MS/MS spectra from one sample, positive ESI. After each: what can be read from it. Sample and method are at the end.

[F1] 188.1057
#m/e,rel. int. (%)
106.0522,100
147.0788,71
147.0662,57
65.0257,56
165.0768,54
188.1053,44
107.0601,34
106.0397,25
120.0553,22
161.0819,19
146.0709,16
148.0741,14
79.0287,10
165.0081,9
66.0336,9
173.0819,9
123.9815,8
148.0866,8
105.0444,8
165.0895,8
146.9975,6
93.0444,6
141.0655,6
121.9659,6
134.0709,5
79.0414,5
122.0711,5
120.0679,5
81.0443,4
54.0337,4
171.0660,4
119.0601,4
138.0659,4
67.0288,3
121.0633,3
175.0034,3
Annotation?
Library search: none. No formula scored well. Fragments with one fitting formula: 173.0819 C9H9N4+, 161.0819 C8H9N4+, 148.0866 C8H10N3+, 147.0662 C7H7N4+, 146.0709 C8H8N3+, 134.0709 C7H8N3+, 120.0553 C6H6N3+, 66.0336 C4H4N+. Elutes at 819 s.

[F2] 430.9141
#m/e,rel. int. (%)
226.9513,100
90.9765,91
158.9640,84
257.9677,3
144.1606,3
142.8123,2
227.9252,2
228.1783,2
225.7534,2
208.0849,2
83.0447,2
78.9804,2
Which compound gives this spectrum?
Reads as inorganic or metal-containing ion. Elutes at 819 s.

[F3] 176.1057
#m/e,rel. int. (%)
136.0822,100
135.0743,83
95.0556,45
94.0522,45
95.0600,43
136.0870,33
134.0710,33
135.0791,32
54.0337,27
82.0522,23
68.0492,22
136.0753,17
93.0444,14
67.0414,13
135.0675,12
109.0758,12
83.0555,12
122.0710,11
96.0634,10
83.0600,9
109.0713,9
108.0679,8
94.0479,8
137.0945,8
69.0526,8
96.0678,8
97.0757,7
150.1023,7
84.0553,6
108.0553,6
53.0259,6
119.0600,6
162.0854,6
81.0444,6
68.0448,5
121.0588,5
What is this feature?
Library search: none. No formula scored well. Fragments with one fitting formula: 136.0870 C7H10N3+, 134.0710 C7H8N3+, 122.0710 C6H8N3+, 119.0600 C7H7N2+, 109.0758 C6H9N2+, 108.0553 C5H6N3+, 68.0492 C4H6N+, 54.0337 C3H4N+. Elutes at 821 s.

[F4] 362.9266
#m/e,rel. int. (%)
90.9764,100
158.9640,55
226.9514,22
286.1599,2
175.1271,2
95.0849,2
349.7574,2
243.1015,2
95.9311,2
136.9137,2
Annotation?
Reads as inorganic or metal-containing ion. Elutes at 827 s.

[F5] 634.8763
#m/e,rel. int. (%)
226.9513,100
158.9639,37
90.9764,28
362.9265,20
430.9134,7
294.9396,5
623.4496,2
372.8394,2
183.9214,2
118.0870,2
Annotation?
Reads as inorganic or metal-containing ion. Elutes at 831 s.

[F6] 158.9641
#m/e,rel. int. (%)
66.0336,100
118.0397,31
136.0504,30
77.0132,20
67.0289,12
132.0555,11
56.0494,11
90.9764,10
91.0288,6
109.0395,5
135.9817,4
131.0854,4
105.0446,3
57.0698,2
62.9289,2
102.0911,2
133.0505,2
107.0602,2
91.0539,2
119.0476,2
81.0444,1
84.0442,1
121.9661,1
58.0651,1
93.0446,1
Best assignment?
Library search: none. No formula scored well. Elutes at 831 s.

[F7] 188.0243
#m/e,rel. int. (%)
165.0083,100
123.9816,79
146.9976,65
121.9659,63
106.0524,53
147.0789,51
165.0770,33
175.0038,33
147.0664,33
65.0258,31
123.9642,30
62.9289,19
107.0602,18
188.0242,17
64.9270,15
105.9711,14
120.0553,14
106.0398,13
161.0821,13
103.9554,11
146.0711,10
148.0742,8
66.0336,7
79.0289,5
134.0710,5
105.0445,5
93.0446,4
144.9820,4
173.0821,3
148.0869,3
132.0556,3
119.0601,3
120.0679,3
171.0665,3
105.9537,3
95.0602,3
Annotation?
Reads as inorganic or metal-containing ion. A better scan would help confirm this. Elutes at 832 s.

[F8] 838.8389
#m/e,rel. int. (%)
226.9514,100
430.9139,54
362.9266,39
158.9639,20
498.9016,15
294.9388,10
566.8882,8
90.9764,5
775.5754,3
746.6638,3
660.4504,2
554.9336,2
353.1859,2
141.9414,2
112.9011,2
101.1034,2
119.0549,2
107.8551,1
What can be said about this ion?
Reads as salt cluster ion (C12H8O20F6Na11+). Elutes at 835 s.

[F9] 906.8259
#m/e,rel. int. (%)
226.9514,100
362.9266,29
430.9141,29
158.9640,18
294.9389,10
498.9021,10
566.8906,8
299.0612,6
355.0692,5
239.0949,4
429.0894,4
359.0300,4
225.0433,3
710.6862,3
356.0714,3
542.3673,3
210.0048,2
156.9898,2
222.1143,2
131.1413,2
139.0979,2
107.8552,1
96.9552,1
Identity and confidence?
Reads as salt cluster ion (C13H13O26Na14+). Elutes at 836 s.

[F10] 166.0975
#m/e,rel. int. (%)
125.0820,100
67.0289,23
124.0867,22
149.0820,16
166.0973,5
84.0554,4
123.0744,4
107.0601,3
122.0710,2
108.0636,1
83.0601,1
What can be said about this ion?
Best ion formula, uncertain: C8H12N3O+. The call may need more than this one scan. Much of the strong signal is not assigned to this ion. Elutes at 837 s.

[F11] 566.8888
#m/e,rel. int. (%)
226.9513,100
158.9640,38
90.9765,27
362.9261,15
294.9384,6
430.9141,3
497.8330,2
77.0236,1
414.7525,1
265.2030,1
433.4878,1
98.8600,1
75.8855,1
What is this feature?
Reads as inorganic or metal-containing ion. Elutes at 838 s.

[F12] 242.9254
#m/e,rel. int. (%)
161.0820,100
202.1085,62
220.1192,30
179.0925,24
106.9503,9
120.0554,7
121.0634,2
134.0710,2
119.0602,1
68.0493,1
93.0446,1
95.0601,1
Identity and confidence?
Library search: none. No formula scored well. Elutes at 838 s.

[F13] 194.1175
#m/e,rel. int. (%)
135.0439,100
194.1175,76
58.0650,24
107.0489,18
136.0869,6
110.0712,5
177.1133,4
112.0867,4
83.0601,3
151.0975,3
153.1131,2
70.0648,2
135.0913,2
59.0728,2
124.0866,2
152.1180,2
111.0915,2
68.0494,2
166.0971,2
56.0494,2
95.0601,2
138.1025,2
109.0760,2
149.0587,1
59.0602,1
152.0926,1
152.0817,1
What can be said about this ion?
[M]+ of C11H16NO2; a weak lead is (4-carboxyphenyl)methyl-trimethylazanium, C[N+](C)(C)Cc1ccc(C(=O)O)cc1 or something close to it. Elutes at 838 s.
Assigned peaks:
m/z 58.0650 C3H8N+
m/z 107.0489 C7H7O+ (C4H9NO lost)
m/z 135.0439 C8H7O2+ (C3H9N lost)
m/z 194.1175 C11H16NO2+ (precursor)
Possible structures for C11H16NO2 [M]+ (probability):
(4-carboxyphenyl)methyl-trimethylazanium, C[N+](C)(C)Cc1ccc(C(=O)O)cc1, p=0.34
(3-carboxyphenyl)methyl-trimethylazanium, C[N+](C)(C)Cc1cccc(C(=O)O)c1, p=0.06
other, p=0.60

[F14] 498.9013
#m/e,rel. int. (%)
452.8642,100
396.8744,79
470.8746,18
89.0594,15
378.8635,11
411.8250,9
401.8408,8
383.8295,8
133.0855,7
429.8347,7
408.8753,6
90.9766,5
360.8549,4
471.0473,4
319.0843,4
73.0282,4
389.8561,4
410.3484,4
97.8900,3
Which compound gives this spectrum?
Reads as inorganic or metal-containing ion. Elutes at 840 s.

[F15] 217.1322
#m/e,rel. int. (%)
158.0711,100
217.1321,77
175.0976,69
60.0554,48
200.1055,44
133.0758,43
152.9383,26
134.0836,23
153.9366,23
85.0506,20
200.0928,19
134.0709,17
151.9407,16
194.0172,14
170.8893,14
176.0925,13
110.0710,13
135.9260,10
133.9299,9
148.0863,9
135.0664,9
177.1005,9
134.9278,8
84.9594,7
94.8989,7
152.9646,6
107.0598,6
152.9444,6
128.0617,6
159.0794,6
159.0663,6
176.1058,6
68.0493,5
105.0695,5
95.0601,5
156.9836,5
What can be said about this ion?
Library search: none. No formula scored well. Precursor loses NH3 to 200.1055. Fragments with one fitting formula: 159.0663 C8H7N4+, 158.0711 C9H8N3+, 148.0863 C8H10N3+, 133.0758 C8H9N2+, 107.0598 C6H7N2+, 105.0695 C8H9+, 68.0493 C4H6N+. Elutes at 840 s.

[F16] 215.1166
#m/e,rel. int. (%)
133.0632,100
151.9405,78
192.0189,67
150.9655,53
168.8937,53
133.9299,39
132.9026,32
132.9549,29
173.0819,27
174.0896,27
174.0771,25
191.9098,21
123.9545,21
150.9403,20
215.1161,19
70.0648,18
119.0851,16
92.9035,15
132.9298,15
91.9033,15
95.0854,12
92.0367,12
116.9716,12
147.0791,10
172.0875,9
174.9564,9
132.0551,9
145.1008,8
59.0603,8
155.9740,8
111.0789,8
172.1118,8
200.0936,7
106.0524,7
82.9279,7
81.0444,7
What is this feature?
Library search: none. No formula scored well. Fragments with one fitting formula: 174.0771 C8H8N5+, 173.0819 C9H9N4+, 172.1118 C12H14N+, 145.1008 C11H13+, 119.0851 C9H11+, 95.0854 C7H11+, 81.0444 C4H5N2+, 70.0648 C4H8N+, 59.0603 C2H7N2+. Elutes at 840 s.

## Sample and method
Acquired on: Orbitrap Fusion Lumos
Material: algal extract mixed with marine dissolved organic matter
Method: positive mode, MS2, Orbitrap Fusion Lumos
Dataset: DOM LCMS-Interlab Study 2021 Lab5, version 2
